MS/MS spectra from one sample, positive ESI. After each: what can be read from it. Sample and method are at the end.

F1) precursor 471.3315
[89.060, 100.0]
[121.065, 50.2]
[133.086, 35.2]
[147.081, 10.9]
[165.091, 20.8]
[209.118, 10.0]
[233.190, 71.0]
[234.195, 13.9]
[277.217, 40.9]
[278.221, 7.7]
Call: [M+H]+ of C26H46O7; best candidate, uncertain: CC(C)(C)CC(C)(C)c1ccc(OCCOCCOCCOCCOCCOCCO)cc1. Elutes at 24.0 min.
Candidates for C26H46O7 [M+H]+, with the chance of each: 56% CC(C)(C)CC(C)(C)c1ccc(OCCOCCOCCOCCOCCOCCO)cc1 | 9% CCCCCCCCc1ccc(OCCOCCOCCOCCOCCOCCO)cc1 | 35% not listed
Peak assignments: m/z 277.217 C18H29O2+ | m/z 233.190 C16H25O+ | m/z 209.118 C12H17O3+ | m/z 165.091 C10H13O2+ | m/z 147.081 C10H11O+ | m/z 121.065 C8H9O+

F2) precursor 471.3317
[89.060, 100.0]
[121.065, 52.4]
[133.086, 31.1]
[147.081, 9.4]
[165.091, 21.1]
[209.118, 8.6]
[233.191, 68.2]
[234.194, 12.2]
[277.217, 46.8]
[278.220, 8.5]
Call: [M+H]+ of C26H46O7; best candidate, uncertain: CC(C)(C)CC(C)(C)c1ccc(OCCOCCOCCOCCOCCOCCO)cc1. Elutes at 24.0 min.
Candidates for C26H46O7 [M+H]+, with the chance of each: 56% CC(C)(C)CC(C)(C)c1ccc(OCCOCCOCCOCCOCCOCCO)cc1 | 9% CCCCCCCCc1ccc(OCCOCCOCCOCCOCCOCCO)cc1 | 35% not listed
Peak assignments: m/z 277.217 C18H29O2+ | m/z 233.191 C16H25O+ | m/z 209.118 C12H17O3+ | m/z 165.091 C10H13O2+ | m/z 147.081 C10H11O+ | m/z 121.065 C8H9O+

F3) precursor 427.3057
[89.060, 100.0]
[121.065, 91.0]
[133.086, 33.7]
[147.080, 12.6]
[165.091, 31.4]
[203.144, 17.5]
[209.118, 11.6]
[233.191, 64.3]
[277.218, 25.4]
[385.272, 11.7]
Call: [M+H]+ of C24H42O6; best candidate, uncertain: CC(C)(C)CC(C)(C)c1ccc(OCCOCCOCCOCCOCCO)cc1. Class: Benzene and substituted derivatives. Elutes at 24.1 min.
Candidates for C24H42O6 [M+H]+, with the chance of each: 69% CC(C)(C)CC(C)(C)c1ccc(OCCOCCOCCOCCOCCO)cc1 | 3% CCCCCC(C)(C)c1ccc(OCCOCCOCCOCCOCCO)cc1 | 28% not listed
Peak assignments: m/z 277.218 C18H29O2+ | m/z 233.191 C16H25O+ | m/z 209.118 C12H17O3+ | m/z 203.144 C14H19O+ | m/z 165.091 C10H13O2+ | m/z 147.080 C10H11O+ | m/z 121.065 C8H9O+

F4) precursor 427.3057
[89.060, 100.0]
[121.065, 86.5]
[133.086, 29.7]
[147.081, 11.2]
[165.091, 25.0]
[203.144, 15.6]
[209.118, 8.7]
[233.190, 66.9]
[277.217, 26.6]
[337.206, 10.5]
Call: [M+H]+ of C24H42O6; best candidate, uncertain: CC(C)(C)CC(C)(C)c1ccc(OCCOCCOCCOCCOCCO)cc1. Class: Benzene and substituted derivatives. Elutes at 24.1 min.
Candidates for C24H42O6 [M+H]+, with the chance of each: 69% CC(C)(C)CC(C)(C)c1ccc(OCCOCCOCCOCCOCCO)cc1 | 3% CCCCCC(C)(C)c1ccc(OCCOCCOCCOCCOCCO)cc1 | 28% not listed
Peak assignments: m/z 277.217 C18H29O2+ | m/z 233.190 C16H25O+ | m/z 209.118 C12H17O3+ | m/z 203.144 C14H19O+ | m/z 165.091 C10H13O2+ | m/z 147.081 C10H11O+ | m/z 121.065 C8H9O+

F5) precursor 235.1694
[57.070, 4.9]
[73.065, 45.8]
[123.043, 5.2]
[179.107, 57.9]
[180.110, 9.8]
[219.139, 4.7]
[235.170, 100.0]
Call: Ion C15H23O2+, likely [M+H]+ of C15H22O2; structure open. Elutes at 24.3 min.
Peak assignments: m/z 235.170 C15H23O2+ precursor | m/z 219.139 C14H19O2+ | m/z 179.107 C11H15O2+ | m/z 123.043 C7H7O2+ | m/z 73.065 C4H9O+ | m/z 57.070 C4H9+

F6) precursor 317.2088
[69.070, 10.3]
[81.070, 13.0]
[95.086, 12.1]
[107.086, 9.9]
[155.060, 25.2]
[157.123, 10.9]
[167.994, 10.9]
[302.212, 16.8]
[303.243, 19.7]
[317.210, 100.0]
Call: Ion formula probably C18H30NaO3+. Elutes at 24.3 min.
Peak assignments: m/z 317.210 C18H30NaO3+ precursor | m/z 157.123 C9H17O2+ | m/z 107.086 C8H11+ | m/z 95.086 C7H11+ | m/z 81.070 C6H9+ | m/z 69.070 C5H9+

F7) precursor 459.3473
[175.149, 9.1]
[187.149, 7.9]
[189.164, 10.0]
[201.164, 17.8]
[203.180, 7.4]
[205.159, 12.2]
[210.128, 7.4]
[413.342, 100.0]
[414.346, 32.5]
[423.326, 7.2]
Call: Ion C29H47O4+, likely [M+H]+ of C29H46O4; structure open. Elutes at 24.4 min.
Peak assignments: m/z 423.326 C29H43O2+ | m/z 413.342 C28H45O2+ | m/z 205.159 C14H21O+ | m/z 203.180 C15H23+ | m/z 201.164 C15H21+ | m/z 189.164 C14H21+ | m/z 187.149 C14H19+ | m/z 175.149 C13H19+

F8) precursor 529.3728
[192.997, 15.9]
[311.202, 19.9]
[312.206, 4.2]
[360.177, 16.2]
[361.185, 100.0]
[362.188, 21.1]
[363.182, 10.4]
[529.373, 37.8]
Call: Ion C28H58NaO3S2+, likely [M+Na]+ of C28H58O3S2; structure open. Elutes at 24.4 min.
Candidates for C28H58O3S2 [M+Na]+, with the chance of each: 21% CCCCCCCCCCCCS(=O)CCOCCS(=O)CCCCCCCCCCCC (in silico) | 79% not listed
Peak assignments: m/z 529.373 C28H58NaO3S2+ precursor | m/z 361.185 C16H34NaO3S2+ | m/z 311.202 C16H32NaO2S+

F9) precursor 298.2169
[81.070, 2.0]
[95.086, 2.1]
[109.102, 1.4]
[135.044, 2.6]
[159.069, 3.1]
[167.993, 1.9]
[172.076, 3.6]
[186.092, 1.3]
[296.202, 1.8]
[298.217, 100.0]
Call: Tentatively CCCCCCCCC=CCc1cc(=O)c2ccccc2[nH]1 or a related isomer (C20H27NO, [M+H]+). Elutes at 24.5 min.
Candidates for C20H27NO [M+H]+, with the chance of each: 54% CCCCCCCCC=CCc1cc(=O)c2ccccc2[nH]1 | 46% not listed
Peak assignments: m/z 298.217 C20H28NO+ precursor | m/z 186.092 C12H12NO+ | m/z 172.076 C11H10NO+ | m/z 159.069 C10H9NO+• | m/z 109.102 C8H13+ | m/z 95.086 C7H11+ | m/z 81.070 C6H9+

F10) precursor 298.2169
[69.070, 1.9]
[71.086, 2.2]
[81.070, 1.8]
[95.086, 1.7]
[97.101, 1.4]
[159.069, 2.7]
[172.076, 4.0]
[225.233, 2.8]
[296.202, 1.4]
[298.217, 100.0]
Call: Ion formula probably C20H28NO+. Elutes at 24.5 min.
Peak assignments: m/z 298.217 C20H28NO+ precursor | m/z 172.076 C11H10NO+ | m/z 159.069 C10H9NO+• | m/z 97.101 C7H13+ | m/z 95.086 C7H11+ | m/z 81.070 C6H9+ | m/z 71.086 C5H11+ | m/z 69.070 C5H9+

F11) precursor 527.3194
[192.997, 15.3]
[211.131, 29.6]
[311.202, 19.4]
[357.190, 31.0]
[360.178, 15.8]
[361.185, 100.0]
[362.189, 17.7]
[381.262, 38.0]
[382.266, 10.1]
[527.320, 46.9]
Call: Tentatively Rha-C10-C10, CCCCCCCC(CC(=O)O)OC(=O)CC(CCCCCCC)OC1OC(C)C(O)C(O)C1O or a related isomer (C26H48O9, [M+Na]+). Elutes at 24.5 min.
Candidates for C26H48O9 [M+Na]+, with the chance of each: 64% Rha-C10-C10, CCCCCCCC(CC(=O)O)OC(=O)CC(CCCCCCC)OC1OC(C)C(O)C(O)C1O | 5% CCCCCCCCC(OC(=O)CC(CCCCCCC)OC1OC(C)C(O)C(O)C1O)C(=O)O | 31% not listed
Peak assignments: m/z 527.320 C26H48NaO9+ precursor | m/z 381.262 C20H38NaO5+ | m/z 357.190 C16H30NaO7+ | m/z 211.131 C10H20NaO3+ | m/z 192.997 C3H6NaO8+

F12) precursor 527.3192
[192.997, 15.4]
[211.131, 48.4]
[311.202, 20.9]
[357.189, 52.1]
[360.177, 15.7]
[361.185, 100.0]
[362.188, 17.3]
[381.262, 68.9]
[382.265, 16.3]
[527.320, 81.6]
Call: Tentatively Rha-C10-C10, CCCCCCCC(CC(=O)O)OC(=O)CC(CCCCCCC)OC1OC(C)C(O)C(O)C1O or a related isomer (C26H48O9, [M+Na]+). Elutes at 24.6 min.
Candidates for C26H48O9 [M+Na]+, with the chance of each: 64% Rha-C10-C10, CCCCCCCC(CC(=O)O)OC(=O)CC(CCCCCCC)OC1OC(C)C(O)C(O)C1O | 5% CCCCCCCCC(OC(=O)CC(CCCCCCC)OC1OC(C)C(O)C(O)C1O)C(=O)O | 31% not listed
Peak assignments: m/z 527.320 C26H48NaO9+ precursor | m/z 381.262 C20H38NaO5+ | m/z 357.189 C16H30NaO7+ | m/z 211.131 C10H20NaO3+

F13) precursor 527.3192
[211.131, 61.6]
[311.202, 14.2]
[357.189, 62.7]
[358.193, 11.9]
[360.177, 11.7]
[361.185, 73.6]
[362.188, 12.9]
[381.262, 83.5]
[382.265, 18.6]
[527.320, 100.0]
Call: Tentatively Rha-C10-C10, CCCCCCCC(CC(=O)O)OC(=O)CC(CCCCCCC)OC1OC(C)C(O)C(O)C1O or a related isomer (C26H48O9, [M+Na]+). Elutes at 24.6 min.
Candidates for C26H48O9 [M+Na]+, with the chance of each: 64% Rha-C10-C10, CCCCCCCC(CC(=O)O)OC(=O)CC(CCCCCCC)OC1OC(C)C(O)C(O)C1O | 5% CCCCCCCCC(OC(=O)CC(CCCCCCC)OC1OC(C)C(O)C(O)C1O)C(=O)O | 31% not listed
Peak assignments: m/z 527.320 C26H48NaO9+ precursor | m/z 381.262 C20H38NaO5+ | m/z 357.189 C16H30NaO7+ | m/z 211.131 C10H20NaO3+

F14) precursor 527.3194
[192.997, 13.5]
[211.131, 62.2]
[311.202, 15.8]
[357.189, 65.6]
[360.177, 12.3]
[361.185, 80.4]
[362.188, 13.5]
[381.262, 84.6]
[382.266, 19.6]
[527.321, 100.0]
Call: Tentatively Rha-C10-C10, CCCCCCCC(CC(=O)O)OC(=O)CC(CCCCCCC)OC1OC(C)C(O)C(O)C1O or a related isomer (C26H48O9, [M+Na]+). Elutes at 24.6 min.
Candidates for C26H48O9 [M+Na]+, with the chance of each: 64% Rha-C10-C10, CCCCCCCC(CC(=O)O)OC(=O)CC(CCCCCCC)OC1OC(C)C(O)C(O)C1O | 5% CCCCCCCCC(OC(=O)CC(CCCCCCC)OC1OC(C)C(O)C(O)C1O)C(=O)O | 31% not listed
Peak assignments: m/z 527.321 C26H48NaO9+ precursor | m/z 381.262 C20H38NaO5+ | m/z 357.189 C16H30NaO7+ | m/z 211.131 C10H20NaO3+ | m/z 192.997 C3H6NaO8+

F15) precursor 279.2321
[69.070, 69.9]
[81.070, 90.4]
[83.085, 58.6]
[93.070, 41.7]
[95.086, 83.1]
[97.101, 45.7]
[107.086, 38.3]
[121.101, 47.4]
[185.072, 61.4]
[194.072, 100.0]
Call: Ion formula C18H31O2+; adduct and structure open. Class: Fatty Acyls. Elutes at 24.7 min.
Peak assignments: m/z 121.101 C9H13+ | m/z 107.086 C8H11+ | m/z 97.101 C7H13+ | m/z 95.086 C7H11+ | m/z 93.070 C7H9+ | m/z 83.085 C6H11+ | m/z 81.070 C6H9+ | m/z 69.070 C5H9+

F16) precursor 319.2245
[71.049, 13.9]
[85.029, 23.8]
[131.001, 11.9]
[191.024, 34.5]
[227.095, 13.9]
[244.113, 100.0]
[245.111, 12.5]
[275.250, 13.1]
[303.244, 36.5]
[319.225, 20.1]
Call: By mass alone: 85.029 C4H5O2+, 71.049 C4H7O+. Elutes at 24.7 min.

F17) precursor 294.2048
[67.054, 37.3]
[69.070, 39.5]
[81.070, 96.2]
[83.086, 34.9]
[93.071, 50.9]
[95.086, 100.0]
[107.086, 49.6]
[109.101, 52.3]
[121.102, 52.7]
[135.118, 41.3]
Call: By mass alone: 121.102 C9H13+, 109.101 C8H13+, 107.086 C8H11+, 95.086 C7H11+, 93.071 C7H9+, 83.086 C6H11+, 81.070 C6H9+, 69.070 C5H9+, 67.054 C5H7+. Elutes at 24.7 min.

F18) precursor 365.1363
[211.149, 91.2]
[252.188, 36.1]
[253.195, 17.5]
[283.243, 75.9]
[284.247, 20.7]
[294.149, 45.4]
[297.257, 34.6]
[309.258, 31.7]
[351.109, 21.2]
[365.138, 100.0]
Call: Unknown. Elutes at 24.8 min.

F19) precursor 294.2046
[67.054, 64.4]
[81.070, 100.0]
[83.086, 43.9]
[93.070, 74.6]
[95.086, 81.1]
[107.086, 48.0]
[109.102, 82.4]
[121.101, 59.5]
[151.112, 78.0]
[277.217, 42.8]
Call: By mass alone: 121.101 C9H13+, 109.102 C8H13+, 107.086 C8H11+, 95.086 C7H11+, 93.070 C7H9+, 83.086 C6H11+, 81.070 C6H9+, 67.054 C5H7+. Elutes at 24.8 min.

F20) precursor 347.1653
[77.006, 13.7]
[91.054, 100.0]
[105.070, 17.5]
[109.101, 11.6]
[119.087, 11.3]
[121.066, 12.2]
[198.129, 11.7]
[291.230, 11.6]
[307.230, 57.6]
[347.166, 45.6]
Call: By mass alone: 109.101 C8H13+, 105.070 C8H9+, 91.054 C7H7+. Commonly read as 91.054 (benzyl or tropylium), though other structures fit. Elutes at 24.8 min.

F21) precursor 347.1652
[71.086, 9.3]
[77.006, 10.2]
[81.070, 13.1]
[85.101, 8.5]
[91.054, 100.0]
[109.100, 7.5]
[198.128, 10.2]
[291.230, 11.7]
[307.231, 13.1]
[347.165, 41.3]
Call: By mass alone: 91.054 C7H7+, 85.101 C6H13+, 81.070 C6H9+, 71.086 C5H11+. Commonly read as 91.054 (benzyl or tropylium), though other structures fit. Elutes at 24.8 min.

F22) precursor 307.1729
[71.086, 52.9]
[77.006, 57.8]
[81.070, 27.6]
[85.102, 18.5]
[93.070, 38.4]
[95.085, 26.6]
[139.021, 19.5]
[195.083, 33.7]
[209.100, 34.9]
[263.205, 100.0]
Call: By mass alone: 95.085 C7H11+, 93.070 C7H9+, 85.102 C6H13+, 81.070 C6H9+, 71.086 C5H11+. Elutes at 24.9 min.

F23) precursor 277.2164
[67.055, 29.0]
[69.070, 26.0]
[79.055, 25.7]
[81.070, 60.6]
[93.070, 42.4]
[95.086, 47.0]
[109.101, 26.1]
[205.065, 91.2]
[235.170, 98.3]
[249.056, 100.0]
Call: Ion formula C18H29O2+; adduct and structure open. Elutes at 24.9 min.
Peak assignments: m/z 235.170 C15H23O2+ | m/z 109.101 C8H13+ | m/z 95.086 C7H11+ | m/z 93.070 C7H9+ | m/z 81.070 C6H9+ | m/z 79.055 C6H7+ | m/z 69.070 C5H9+ | m/z 67.055 C5H7+

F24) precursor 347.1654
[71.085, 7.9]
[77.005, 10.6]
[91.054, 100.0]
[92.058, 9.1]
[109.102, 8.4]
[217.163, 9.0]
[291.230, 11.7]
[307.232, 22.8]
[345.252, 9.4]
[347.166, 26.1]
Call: By mass alone: 109.102 C8H13+, 91.054 C7H7+, 71.085 C5H11+. Commonly read as 91.054 (benzyl or tropylium), though other structures fit. Elutes at 24.9 min.

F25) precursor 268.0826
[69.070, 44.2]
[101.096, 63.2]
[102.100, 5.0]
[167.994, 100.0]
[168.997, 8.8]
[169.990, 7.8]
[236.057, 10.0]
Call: Formula candidates: C13H18NOS2+ (score 0.38, explains 72%); C12H14NO6+ (score 0.14, explains 64%). Neutral losses: CH4O to 236.057. By mass alone: 69.070 C5H9+. Elutes at 24.9 min.

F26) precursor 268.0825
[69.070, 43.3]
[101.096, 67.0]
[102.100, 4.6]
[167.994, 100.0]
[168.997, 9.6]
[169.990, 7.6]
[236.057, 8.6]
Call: Formula candidates: C13H18NOS2+ (score 0.32, explains 72%); C12H14NO6+ (score 0.14, explains 46%). By mass alone: 69.070 C5H9+. Elutes at 25.0 min.

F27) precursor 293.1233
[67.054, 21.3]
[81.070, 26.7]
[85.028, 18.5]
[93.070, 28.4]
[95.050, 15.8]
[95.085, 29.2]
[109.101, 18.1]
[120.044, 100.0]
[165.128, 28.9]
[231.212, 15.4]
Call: By mass alone: 95.085 C7H11+, 95.050 C6H7O+, 93.070 C7H9+, 85.028 C4H5O2+, 81.070 C6H9+, 67.054 C5H7+. Elutes at 25.0 min.

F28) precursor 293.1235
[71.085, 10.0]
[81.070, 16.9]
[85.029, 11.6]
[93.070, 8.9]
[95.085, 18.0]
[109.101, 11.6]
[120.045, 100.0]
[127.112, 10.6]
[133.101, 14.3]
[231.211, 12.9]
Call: Ion formula probably C12H21O8+. The call may need more than this one scan. Much of the strong signal is not assigned to this ion. Elutes at 25.1 min.

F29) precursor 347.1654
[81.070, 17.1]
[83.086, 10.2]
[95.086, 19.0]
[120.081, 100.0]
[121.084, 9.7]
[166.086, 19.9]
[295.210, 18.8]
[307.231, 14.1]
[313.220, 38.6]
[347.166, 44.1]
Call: By mass alone: 120.081 C8H10N+, 95.086 C7H11+, 83.086 C6H11+, 81.070 C6H9+. Commonly read as 120.081 (phenylalanine immonium), though other structures fit. Elutes at 25.1 min.

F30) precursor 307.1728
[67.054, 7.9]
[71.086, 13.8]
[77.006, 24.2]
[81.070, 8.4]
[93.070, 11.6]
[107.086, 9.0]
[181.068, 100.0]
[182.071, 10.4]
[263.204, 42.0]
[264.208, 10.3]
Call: By mass alone: 107.086 C8H11+, 93.070 C7H9+, 81.070 C6H9+, 71.086 C5H11+, 67.054 C5H7+. Elutes at 25.1 min.

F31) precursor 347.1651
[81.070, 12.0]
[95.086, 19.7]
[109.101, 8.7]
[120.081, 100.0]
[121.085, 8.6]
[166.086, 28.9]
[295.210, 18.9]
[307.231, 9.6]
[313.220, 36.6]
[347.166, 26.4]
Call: By mass alone: 120.081 C8H10N+, 109.101 C8H13+, 95.086 C7H11+, 81.070 C6H9+. Commonly read as 120.081 (phenylalanine immonium), though other structures fit. Elutes at 25.2 min.

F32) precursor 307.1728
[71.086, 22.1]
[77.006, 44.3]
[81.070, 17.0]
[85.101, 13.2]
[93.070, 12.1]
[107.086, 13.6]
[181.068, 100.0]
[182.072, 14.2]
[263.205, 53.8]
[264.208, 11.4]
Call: By mass alone: 107.086 C8H11+, 93.070 C7H9+, 85.101 C6H13+, 81.070 C6H9+, 71.086 C5H11+. Elutes at 25.2 min.

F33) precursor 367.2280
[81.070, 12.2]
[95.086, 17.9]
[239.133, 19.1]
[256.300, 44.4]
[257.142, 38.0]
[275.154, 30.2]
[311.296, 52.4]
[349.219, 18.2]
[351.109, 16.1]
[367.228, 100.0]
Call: Neutral losses: H2O to 349.219. By mass alone: 95.086 C7H11+, 81.070 C6H9+. Elutes at 25.2 min.

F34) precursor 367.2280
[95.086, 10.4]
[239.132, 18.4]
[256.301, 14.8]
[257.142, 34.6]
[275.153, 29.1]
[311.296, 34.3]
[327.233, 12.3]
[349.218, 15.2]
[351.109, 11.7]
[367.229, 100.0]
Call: Neutral losses: H2O to 349.218. By mass alone: 95.086 C7H11+. Elutes at 25.2 min.

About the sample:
MS platform: maXis
Preparation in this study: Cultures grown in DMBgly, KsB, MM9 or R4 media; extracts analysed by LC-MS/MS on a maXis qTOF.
Study design: Paired omics dataset of Pseudomonas, Streptomyces and Nocardia strains grown in different media, with medium controls and blanks. Metabolites were profiled by LC-MS for molecular networking.
This injection: medium: KsB; run type: medium control
Data set: Dataset Creation from GNPS Molcular Networking - Pseudomonas, streptomycetes, and Nocardia spp.
Keywords: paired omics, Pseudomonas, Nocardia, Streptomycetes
